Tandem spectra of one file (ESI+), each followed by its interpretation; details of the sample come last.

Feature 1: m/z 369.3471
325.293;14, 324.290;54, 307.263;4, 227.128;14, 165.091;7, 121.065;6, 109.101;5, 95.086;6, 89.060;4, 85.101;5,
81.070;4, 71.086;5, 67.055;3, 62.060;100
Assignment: Best ion formula, uncertain: C22H45N2O2+. Elutes at 5.9 min.
Peak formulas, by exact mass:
- 62.060 = C2H8NO+
- 71.086 = C5H11+
- 85.101 = C6H13+
- 95.086 = C7H11+
- 109.101 = C8H13+
- 121.065 = C8H9O+
- 165.091 = C10H13O2+
- 324.290 = C20H38NO2+ (loss of C2H7N)

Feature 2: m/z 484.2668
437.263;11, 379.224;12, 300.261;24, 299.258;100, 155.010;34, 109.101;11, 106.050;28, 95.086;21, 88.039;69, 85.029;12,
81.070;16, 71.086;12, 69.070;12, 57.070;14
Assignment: Tentatively the lipid LPS 15:0 (C21H42NO9P, [M+H]+). Elutes at 4.9 min.
Peak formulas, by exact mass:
- 57.070 = C4H9+
- 69.070 = C5H9+
- 71.086 = C5H11+
- 81.070 = C6H9+
- 85.029 = C4H5O2+
- 88.039 = C3H6NO2+
- 95.086 = C7H11+
- 106.050 = C3H8NO3+
- 109.101 = C8H13+
- 155.010 = C3H8O5P+
- 299.258 = C18H35O3+
- 379.224 = C18H36O6P+

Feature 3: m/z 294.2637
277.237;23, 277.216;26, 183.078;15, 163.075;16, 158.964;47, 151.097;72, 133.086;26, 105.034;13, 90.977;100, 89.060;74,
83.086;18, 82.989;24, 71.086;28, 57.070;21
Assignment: Ion C15H36NO4+, likely [M+NH4]+ of C15H32O4; structure open. Likely class: Organooxygen compounds. Elutes at 5.1 min.
Peak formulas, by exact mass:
- 57.070 = C4H9+
- 71.086 = C5H11+
- 83.086 = C6H11+
- 151.097 = C6H15O4+
- 277.237 = C15H33O4+ (loss of NH3)
Possible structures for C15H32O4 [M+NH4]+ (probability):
- 2-[2-(2-nonoxyethoxy)ethoxy]ethanol, CCCCCCCCCOCCOCCOCCO 49%
- 2-[2-[2-(7-methyloctoxy)ethoxy]ethoxy]ethanol, CC(C)CCCCCCOCCOCCOCCO 4%
- 2-[2-[2-(6-methyloctoxy)ethoxy]ethoxy]ethanol, CCC(C)CCCCCOCCOCCOCCO 4%
- none of these 43%

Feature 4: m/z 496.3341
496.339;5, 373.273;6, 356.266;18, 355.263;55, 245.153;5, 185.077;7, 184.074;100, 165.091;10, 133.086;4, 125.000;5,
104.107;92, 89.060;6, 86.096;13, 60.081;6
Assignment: Fragments with one fitting formula: 104.107 C5H14NO+, 89.060 C4H9O2+, 86.096 C5H12N+, 60.081 C3H10N+. No formula scored well. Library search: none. Elutes at 5.4 min.

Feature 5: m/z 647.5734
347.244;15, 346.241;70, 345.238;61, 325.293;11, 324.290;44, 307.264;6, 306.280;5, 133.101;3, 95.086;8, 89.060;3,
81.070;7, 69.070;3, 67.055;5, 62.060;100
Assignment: Best ion formula, uncertain: C40H75N2O4+. Elutes at 5.9 min.

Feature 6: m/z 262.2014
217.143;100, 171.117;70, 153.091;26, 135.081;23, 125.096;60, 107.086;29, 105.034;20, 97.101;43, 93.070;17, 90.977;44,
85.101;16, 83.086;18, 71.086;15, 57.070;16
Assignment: [M+NH4]+ of C13H24O4; best candidate, uncertain: Diethyl azelate, CCOC(=O)CCCCCCCC(=O)OCC. Likely class: Fatty Acyls. Elutes at 5.3 min.
Peak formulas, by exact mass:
- 57.070 = C4H9+
- 71.086 = C5H11+
- 83.086 = C6H11+
- 85.101 = C6H13+
- 93.070 = C7H9+
- 97.101 = C7H13+
- 105.034 = C7H5O+
- 107.086 = C8H11+
- 125.096 = C8H13O+
- 135.081 = C9H11O+
- 217.143 = C11H21O4+ (loss of C2H7N)
Possible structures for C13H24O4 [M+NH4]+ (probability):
- Diethyl azelate, CCOC(=O)CCCCCCCC(=O)OCC 68%
- none of these 32%

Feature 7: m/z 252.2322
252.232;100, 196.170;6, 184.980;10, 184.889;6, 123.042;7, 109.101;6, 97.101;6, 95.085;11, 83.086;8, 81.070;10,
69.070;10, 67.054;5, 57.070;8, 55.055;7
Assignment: Ion C16H30NO+, likely [M+H]+ of C16H29NO; structure open. Elutes at 5.9 min.
Peak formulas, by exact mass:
- 55.055 = C4H7+
- 57.070 = C4H9+
- 67.054 = C5H7+
- 69.070 = C5H9+
- 81.070 = C6H9+
- 83.086 = C6H11+
- 95.085 = C7H11+
- 97.101 = C7H13+
- 109.101 = C8H13+
- 196.170 = C12H22NO+ (loss of C4H8)
- 252.232 = C16H30NO+ precursor
Possible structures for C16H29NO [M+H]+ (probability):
- CC(C)CC1NC(=O)CC12CC(C)CC(C)(C)C2 6%
- CC(C)CC1NC(=O)CC12CCCC(C)(C)CC2 4%
- 1-(2-methylpropyl)-6-propan-2-yl-2-azaspiro[4.5]decan-3-one, CC(C)CC1NC(=O)CC12CCCCC2C(C)C 3%
- 8-tert-butyl-1,1-dimethyl-2-azaspiro[4.6]undecan-3-one, CC(C)(C)C1CCCC2(CC1)CC(=O)NC2(C)C 3%
- none of these 84%

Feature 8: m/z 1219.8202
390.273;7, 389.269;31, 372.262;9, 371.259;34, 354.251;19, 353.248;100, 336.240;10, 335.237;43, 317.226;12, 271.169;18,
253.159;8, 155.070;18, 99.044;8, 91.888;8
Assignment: Fragments with one fitting formula: 155.070 C8H11O3+, 99.044 C5H7O2+. No formula scored well. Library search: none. Elutes at 4.1 min.

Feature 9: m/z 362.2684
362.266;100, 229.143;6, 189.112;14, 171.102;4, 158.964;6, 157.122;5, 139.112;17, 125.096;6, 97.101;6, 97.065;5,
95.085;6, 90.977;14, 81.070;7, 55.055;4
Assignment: Fragments with one fitting formula: 171.102 C9H15O3+, 157.122 C9H17O2+, 139.112 C9H15O+, 125.096 C8H13O+, 97.101 C7H13+, 97.065 C6H9O+, 95.085 C7H11+, 81.070 C6H9+, 55.055 C4H7+. No formula scored well. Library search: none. Elutes at 4.8 min.

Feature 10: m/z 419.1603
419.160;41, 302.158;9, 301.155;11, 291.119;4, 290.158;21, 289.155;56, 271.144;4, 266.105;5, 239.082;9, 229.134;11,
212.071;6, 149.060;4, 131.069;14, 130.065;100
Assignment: Ion C24H23N2O5+, likely [M+H]+ of C24H22N2O5; structure open. A better scan would help confirm this. Elutes at 4.5 min.
Peak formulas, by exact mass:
- 130.065 = C9H8N+
- 212.071 = C13H10NO2+
- 229.134 = C14H17N2O+
- 239.082 = C14H11N2O2+
- 271.144 = C16H19N2O2+
- 419.160 = C24H23N2O5+ precursor

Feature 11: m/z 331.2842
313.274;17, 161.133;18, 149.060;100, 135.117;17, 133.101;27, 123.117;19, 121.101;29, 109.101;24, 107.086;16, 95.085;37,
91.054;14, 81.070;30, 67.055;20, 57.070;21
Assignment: The ion is C19H39O4+. Elutes at 6.7 min.
Peak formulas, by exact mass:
- 57.070 = C4H9+
- 67.055 = C5H7+
- 81.070 = C6H9+
- 91.054 = C7H7+
- 95.085 = C7H11+
- 107.086 = C8H11+
- 109.101 = C8H13+
- 121.101 = C9H13+
- 123.117 = C9H15+
- 133.101 = C10H13+
- 135.117 = C10H15+
- 161.133 = C12H17+
- 313.274 = C19H37O3+ (loss of H2O)

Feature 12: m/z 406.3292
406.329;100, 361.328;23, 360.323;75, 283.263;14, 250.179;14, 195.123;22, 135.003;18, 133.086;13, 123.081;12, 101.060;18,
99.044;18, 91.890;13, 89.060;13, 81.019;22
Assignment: Ion C23H45NNaO3+, likely [M+Na]+ of C23H45NO3; structure open. Another ion of the same compound would help confirm this. Elutes at 7.0 min.
Peak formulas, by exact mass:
- 99.044 = C5H7O2+
- 101.060 = C5H9O2+
- 123.081 = C8H11O+
- 250.179 = C13H25NNaO2+
- 283.263 = C18H35O2+
- 360.323 = C22H43NNaO+ (loss of CH2O2)
- 406.329 = C23H45NNaO3+ precursor

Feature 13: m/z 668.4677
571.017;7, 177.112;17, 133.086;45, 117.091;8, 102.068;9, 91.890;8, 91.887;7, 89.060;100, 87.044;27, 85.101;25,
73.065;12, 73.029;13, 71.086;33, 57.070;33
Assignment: Fragments with one fitting formula: 133.086 C6H13O3+, 117.091 C6H13O2+, 89.060 C4H9O2+, 87.044 C4H7O2+, 85.101 C6H13+, 73.065 C4H9O+, 73.029 C3H5O2+, 71.086 C5H11+, 57.070 C4H9+. No formula scored well. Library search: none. Elutes at 5.7 min.
